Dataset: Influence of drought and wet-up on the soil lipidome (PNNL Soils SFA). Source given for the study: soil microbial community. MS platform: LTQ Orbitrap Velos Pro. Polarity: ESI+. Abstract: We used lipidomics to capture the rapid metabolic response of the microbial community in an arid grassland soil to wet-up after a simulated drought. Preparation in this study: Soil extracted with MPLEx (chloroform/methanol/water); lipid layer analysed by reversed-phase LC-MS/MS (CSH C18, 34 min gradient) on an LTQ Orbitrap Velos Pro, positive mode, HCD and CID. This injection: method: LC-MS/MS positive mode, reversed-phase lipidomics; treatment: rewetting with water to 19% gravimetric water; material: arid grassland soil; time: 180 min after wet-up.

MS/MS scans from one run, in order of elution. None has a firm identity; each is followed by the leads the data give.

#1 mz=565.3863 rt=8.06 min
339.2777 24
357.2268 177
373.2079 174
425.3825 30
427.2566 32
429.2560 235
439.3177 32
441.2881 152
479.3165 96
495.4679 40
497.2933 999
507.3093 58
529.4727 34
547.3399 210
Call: Ion formula probably C36H53O5+. This scan alone may not settle the call. Some main peaks are unassigned, so the spectrum may be mixed.

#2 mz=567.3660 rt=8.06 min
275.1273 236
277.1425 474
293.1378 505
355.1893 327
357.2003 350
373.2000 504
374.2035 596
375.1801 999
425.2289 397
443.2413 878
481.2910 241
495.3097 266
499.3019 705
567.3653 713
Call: Ion C35H51O6+, likely [M+H]+ of C35H50O6; structure open.
Peak formulas, by exact mass: 275.1273 C16H19O4+ | 277.1425 C16H21O4+ | 293.1378 C16H21O5+ | 355.1893 C22H27O4+ | 373.2000 C22H29O5+ (loss of C13H22O) | 375.1801 C21H27O6+ (loss of C14H24) | 443.2413 C26H35O6+ (loss of C9H16) | 495.3097 C31H43O5+ (loss of C4H8O) | 567.3653 C35H51O6+ (precursor)

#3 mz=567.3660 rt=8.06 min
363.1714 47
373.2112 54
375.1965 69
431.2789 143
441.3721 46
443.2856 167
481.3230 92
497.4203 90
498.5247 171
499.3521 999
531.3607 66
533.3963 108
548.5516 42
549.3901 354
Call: Ion formula probably C35H51O6+. This scan alone may not settle the call. Some main peaks are unassigned, so the spectrum may be mixed.
